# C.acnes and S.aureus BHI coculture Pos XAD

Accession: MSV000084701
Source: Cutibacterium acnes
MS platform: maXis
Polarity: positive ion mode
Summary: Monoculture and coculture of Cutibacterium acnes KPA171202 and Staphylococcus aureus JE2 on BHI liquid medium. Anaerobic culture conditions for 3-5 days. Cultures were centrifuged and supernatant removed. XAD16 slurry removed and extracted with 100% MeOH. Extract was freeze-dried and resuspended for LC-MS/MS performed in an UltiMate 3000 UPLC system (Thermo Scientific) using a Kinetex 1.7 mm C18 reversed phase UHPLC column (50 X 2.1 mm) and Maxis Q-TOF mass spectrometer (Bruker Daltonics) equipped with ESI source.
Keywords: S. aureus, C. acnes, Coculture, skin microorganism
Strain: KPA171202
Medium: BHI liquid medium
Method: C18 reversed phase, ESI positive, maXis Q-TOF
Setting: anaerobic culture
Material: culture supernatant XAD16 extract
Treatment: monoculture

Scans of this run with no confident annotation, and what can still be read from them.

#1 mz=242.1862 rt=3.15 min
226.1598 13
225.1597 100 C12H21N2O2+
198.1756 8
197.1625 61
181.0967 41
175.1185 12
169.1025 7
166.0861 7
153.1500 7
152.1427 26 C10H18N+
141.1025 65 C7H13N2O+
120.0801 16 C8H10N+
114.0412 7
113.1062 20 C6H13N2+
113.0344 8 C4H5N2O2+
112.0764 18
110.0702 14 C5H8N3+
103.0553 10
Result: Likely formula C12H23N3O2 ([M+H]+, ion C12H24N3O2+). Confidence 0.81.
Ranked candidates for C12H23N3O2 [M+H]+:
3-(4-aminobutyl)-6-(2-methylpropyl)piperazine-2,5-dione, CC(C)CC1NC(=O)C(CCCCN)NC1=O: 25%
3-(4-aminobutyl)-6-[(2S)-butan-2-yl]piperazine-2,5-dione, CCC(C)C1NC(=O)C(CCCCN)NC1=O (in silico): 6%
something else: 69%

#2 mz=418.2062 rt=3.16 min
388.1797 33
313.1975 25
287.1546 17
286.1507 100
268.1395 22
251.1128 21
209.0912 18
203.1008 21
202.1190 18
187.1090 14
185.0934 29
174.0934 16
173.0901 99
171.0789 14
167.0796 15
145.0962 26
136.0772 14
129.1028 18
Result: Fragments with one fitting formula: 145.0962 C6H13N2O2+.

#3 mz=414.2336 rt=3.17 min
414.2320 18 C18H32N5O6+ (precursor)
301.1501 12 C12H21N4O5+
286.1528 28 C16H20N3O2+
269.1254 7
268.1639 20 C13H22N3O3+
260.1606 23
244.1283 22 C10H18N3O4+
209.0893 13
207.1126 9 C11H15N2O2+
166.0884 10
156.0810 13 C11H10N+
155.0813 100 C7H11N2O2+
147.0742 58
143.1161 8
130.0507 11
129.1019 11 C6H13N2O+
127.0843 26
120.0799 10 C8H10N+
Result: [M+H]+ of C18H31N5O6; a weak lead is CC(C)CC(NC(=O)CNC(=O)C1CCCN1)C(=O)NC(CCC(N)=O)C(=O)O or something close to it. Class: Polypeptides. Confidence 0.50.
Ranked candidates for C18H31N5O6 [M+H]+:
CC(C)CC(NC(=O)CNC(=O)C1CCCN1)C(=O)NC(CCC(N)=O)C(=O)O: 19%
CCC(C)C(NC(=O)CNC(=O)C1CCCN1)C(=O)NC(CCC(N)=O)C(=O)O (in silico): 5%
something else: 76%

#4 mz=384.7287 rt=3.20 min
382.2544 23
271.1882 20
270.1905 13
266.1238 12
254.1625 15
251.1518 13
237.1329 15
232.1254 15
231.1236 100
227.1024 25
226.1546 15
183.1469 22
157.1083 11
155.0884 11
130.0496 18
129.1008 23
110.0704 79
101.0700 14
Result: Fragments with one fitting formula: 130.0496 C5H8NO3+, 110.0704 C5H8N3+, 101.0700 C4H9N2O+.

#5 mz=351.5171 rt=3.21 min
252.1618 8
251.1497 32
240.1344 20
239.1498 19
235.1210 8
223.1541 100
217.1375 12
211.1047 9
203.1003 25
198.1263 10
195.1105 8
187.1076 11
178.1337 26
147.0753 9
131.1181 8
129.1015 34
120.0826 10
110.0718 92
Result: Fragments with one fitting formula: 147.0753 C5H11N2O3+, 131.1181 C6H15N2O+.

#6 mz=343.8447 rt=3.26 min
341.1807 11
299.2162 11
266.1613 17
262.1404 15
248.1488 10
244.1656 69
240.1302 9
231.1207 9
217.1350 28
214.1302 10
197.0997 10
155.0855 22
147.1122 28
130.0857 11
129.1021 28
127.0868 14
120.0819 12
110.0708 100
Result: Fragments with one fitting formula: 129.1021 C6H13N2O+, 127.0868 C6H11N2O+.

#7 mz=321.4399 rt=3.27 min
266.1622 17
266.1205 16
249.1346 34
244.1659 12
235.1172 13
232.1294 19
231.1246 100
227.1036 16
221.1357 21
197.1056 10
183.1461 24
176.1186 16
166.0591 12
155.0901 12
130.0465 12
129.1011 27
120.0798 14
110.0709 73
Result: Fragments with one fitting formula: 120.0798 C8H10N+.

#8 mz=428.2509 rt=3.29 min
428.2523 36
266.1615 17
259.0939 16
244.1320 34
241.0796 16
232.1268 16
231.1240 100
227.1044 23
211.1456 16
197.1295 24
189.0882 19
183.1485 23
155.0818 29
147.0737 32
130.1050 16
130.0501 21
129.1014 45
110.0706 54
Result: Fragments with one fitting formula: 130.0501 C5H8NO3+.

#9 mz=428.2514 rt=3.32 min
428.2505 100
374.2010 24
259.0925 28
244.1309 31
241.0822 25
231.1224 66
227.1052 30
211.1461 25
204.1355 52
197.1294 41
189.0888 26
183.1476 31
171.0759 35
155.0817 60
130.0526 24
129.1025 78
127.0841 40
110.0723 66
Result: Fragments with one fitting formula: 129.1025 C6H13N2O+.

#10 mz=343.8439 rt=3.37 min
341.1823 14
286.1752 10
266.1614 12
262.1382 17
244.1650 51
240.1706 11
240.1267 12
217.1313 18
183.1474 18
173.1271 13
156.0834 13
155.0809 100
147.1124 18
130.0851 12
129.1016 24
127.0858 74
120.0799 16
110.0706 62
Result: Fragments with one fitting formula: 120.0799 C8H10N+.

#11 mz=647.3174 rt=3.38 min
647.3172 77 C26H47N8O9S+ (precursor)
630.2944 4
585.3295 6 C25H45N8O8+
584.3211 31
583.3185 100
567.2936 4
566.2928 18
556.2942 10 C25H42N5O9+
470.2315 7
310.1472 4
272.1356 11
255.1069 10
244.1389 18 C9H18N5O3+
229.1539 12 C11H21N2O3+
227.1116 7
183.1226 4
157.1076 5 C6H13N4O+
129.1021 4
Result: Ion formula probably C26H47N8O9S+. Confidence 0.87.

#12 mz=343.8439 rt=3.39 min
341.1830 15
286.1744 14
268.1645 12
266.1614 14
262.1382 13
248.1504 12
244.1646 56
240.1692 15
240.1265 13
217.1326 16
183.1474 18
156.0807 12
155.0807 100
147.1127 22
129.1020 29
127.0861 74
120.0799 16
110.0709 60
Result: Fragments with one fitting formula: 129.1020 C6H13N2O+, 120.0799 C8H10N+.

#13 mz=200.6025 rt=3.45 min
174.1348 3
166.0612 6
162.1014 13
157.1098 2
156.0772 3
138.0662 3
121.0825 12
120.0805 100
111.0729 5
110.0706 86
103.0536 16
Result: Unknown.

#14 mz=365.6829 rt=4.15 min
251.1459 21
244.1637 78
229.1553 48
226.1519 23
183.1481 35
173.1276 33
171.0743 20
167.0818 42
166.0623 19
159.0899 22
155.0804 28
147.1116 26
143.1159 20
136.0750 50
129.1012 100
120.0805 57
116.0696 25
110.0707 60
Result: Fragments with one fitting formula: 147.1116 C6H15N2O2+, 120.0805 C8H10N+, 116.0696 C5H10NO2+.

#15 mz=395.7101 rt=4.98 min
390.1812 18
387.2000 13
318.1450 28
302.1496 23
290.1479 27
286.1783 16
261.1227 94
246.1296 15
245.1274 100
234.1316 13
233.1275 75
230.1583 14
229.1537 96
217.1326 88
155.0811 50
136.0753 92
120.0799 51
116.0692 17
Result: Fragments with one fitting formula: 136.0753 C8H10NO+, 120.0799 C8H10N+, 116.0692 C5H10NO2+.

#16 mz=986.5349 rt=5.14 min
986.5370 37 C51H72N9O11+ (precursor)
871.4716 8
725.4044 12
724.4023 33
627.3502 6
609.3405 10
481.2843 26
480.2806 100
399.2013 5
383.2268 5
366.2197 10
365.2178 50
360.1918 8
337.2218 23
263.1389 8 C14H19N2O3+
245.1274 8 C14H17N2O2+
217.1328 8 C13H17N2O+
211.1434 5 C11H19N2O2+
Result: [M+H]+ of C51H71N9O11; a weak lead is CCC(C)C(NC(=O)C1CCCN1C(=O)CNC(=O)C1CCCN1C(=O)C(Cc1ccccc1)NC(=O)C1CCCN1C(=O)C(Cc1ccc(O)cc1)NC(=O)C(N)C(C)C)C(=O)N1CCCC1C(=O)O or something close to it. Class: Carboxylic acids and derivatives. Confidence 0.53.
Ranked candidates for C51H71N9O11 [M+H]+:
CCC(C)C(NC(=O)C1CCCN1C(=O)CNC(=O)C1CCCN1C(=O)C(Cc1ccccc1)NC(=O)C1CCCN1C(=O)C(Cc1ccc(O)cc1)NC(=O)C(N)C(C)C)C(=O)N1CCCC1C(=O)O: 53%
CC(C)CC(NC(=O)C1CCCN1C(=O)CNC(=O)C1CCCN1C(=O)C(Cc1ccccc1)NC(=O)C1CCCN1C(=O)C(Cc1ccc(O)cc1)NC(=O)C(N)C(C)C)C(=O)N1CCCC1C(=O)O (in silico): 3%
something else: 44%

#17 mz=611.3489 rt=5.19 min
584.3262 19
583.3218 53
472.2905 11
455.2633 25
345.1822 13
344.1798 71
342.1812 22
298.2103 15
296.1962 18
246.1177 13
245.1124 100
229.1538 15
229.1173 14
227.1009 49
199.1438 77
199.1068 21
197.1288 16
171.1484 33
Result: No annotation.

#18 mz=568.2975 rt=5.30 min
409.2058 11 C19H29N4O6+
338.1352 26
329.2273 9
328.2192 20 C11H30N5O6+
326.2094 8 C21H28NO2+
245.1295 9
241.0800 19 C10H13N2O5+
231.1711 12 C14H21N3+•
230.1115 12 C9H16N3O4+
229.1548 33 C11H21N2O3+
213.0871 13 C9H13N2O4+
211.1455 22
197.1286 44 C10H17N2O2+
195.0768 9
183.1485 14 C10H19N2O+
170.1372 13
169.1331 100 C9H17N2O+
116.0713 7
Result: Likely formula C26H41N5O9 ([M+H]+, ion C26H42N5O9+). Class: Polypeptides. Confidence 0.78.

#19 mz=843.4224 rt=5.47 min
843.4221 100 C38H60N8NaO12+ (precursor)
745.3563 2
744.3543 6
608.3108 1
604.3489 2
603.3484 6
551.2889 2
438.2052 3
437.2024 3
410.2114 2
409.2080 2
386.2459 2
385.2431 2
338.1330 1
272.1602 2
216.1412 2
215.1395 5 C13H20NaO+
169.1332 3 C9H17N2O+
Result: Likely formula C38H60N8O12 ([M+Na]+, ion C38H60N8NaO12+). This ion alone may not settle the call. Confidence 0.81.

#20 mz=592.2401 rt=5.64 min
317.1322 14
316.1288 79 C16H18N3O4+
298.1174 14 C16H16N3O3+
280.1071 6 C16H14N3O2+
277.1163 8 C14H17N2O4+
271.1270 10
270.1233 71 C15H16N3O2+
231.1125 10 C13H15N2O2+
206.1010 6
205.0970 59 C11H13N2O2+
189.0733 11
188.0704 100 C11H10NO2+
187.0859 11 C11H11N2O+
166.0856 12 C9H12NO2+
159.0900 8 C10H11N2+
153.0671 8
132.0800 16 C9H10N+
130.0647 27 C9H8N+
Result: Ion formula probably C30H34N5O8+. Confidence 0.57.
Ranked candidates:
O=C(O)CCC(NC(=O)C(Cc1c[nH]c2ccccc12)NC(=O)C1CCC(=O)N1)C(=O)NC(Cc1ccccc1)C(=O)O as [M+H]+ (in silico): 6%
NC(CCC(=O)O)C(=O)NC(Cc1c[nH]c2ccccc12)C(=O)NC(CCC(=O)O)C(=O)NC(Cc1ccccc1)C(=O)O as [M+H-H2O]+ (in silico): 4%
something else: 90%

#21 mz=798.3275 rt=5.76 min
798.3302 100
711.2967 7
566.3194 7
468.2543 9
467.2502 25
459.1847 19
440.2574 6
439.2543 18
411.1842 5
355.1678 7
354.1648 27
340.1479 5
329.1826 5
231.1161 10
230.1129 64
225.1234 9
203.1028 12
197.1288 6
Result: Ion formula probably C35H49N7NaO13+. This ion alone may not settle the call. Confidence 0.72.

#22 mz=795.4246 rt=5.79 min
566.3176 12
468.2504 9
467.2484 44
440.2553 8
439.2539 29
411.1862 10
383.1930 4
355.1691 6
354.1646 40
340.1493 6
329.1795 7
326.1721 5
231.1157 12
230.1129 100
225.1221 12 C11H17N2O3+
213.0859 6 C9H13N2O4+
203.1019 14
197.1278 9 C10H17N2O2+
Result: Likely formula C36H58N8O12 ([M+H]+, ion C36H59N8O12+). Confidence 0.79.
Ranked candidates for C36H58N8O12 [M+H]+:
CCC(C)C(NC(=O)C(CCC(=O)O)NC(=O)C(CC(C)C)NC(=O)C1CCC(=O)N1)C(=O)NC(C(=O)N1CCCC1C(=O)NC(CC(N)=O)C(=O)O)C(C)C (in silico): 8%
CCC(C)C(NC(=O)C1CCC(=O)N1)C(=O)NC(CCC(=O)O)C(=O)NC(C(=O)NC(C(=O)N1CCCC1C(=O)NC(CC(N)=O)C(=O)O)C(C)C)C(C)CC (in silico): 3%
something else: 89%

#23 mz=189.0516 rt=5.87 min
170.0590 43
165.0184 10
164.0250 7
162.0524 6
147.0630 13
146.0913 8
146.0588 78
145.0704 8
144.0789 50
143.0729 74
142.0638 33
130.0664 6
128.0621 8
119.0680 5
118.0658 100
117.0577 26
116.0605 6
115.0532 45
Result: Fragments with one fitting formula: 115.0532 C9H7+.

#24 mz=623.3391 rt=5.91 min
558.0170 13
541.0109 5
540.0060 35
477.9877 15
475.9956 7
455.9843 7
395.1928 7
393.9706 8
350.1738 5
331.9522 5
310.1481 5
309.1441 24
282.1532 6
281.1482 27
230.1565 13
229.1543 100 C11H21N2O3+
212.1022 38 C9H14N3O3+
167.0818 9 C8H11N2O2+
Result: Ion formula probably C29H47N6O9+. Confidence 0.65.

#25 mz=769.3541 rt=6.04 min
769.3527 100 C39H50N6NaO9+ (precursor)
673.2974 9
672.2909 8 C37H42N3O9+
626.2921 4
534.2205 4
449.1957 4
245.1138 9
244.1269 7
230.1563 4
230.1115 11
229.1551 27
227.1057 8 C15H15O2+
222.1271 4 C16H16N+
215.1372 6 C10H19N2O3+
212.1012 4 C9H14N3O3+
183.1510 4
173.0936 4 C10H14NaO+
166.0844 5 C7H10N4O+•
Result: Ion formula probably C39H50N6NaO9+. This ion alone may not settle the call. Confidence 0.63.
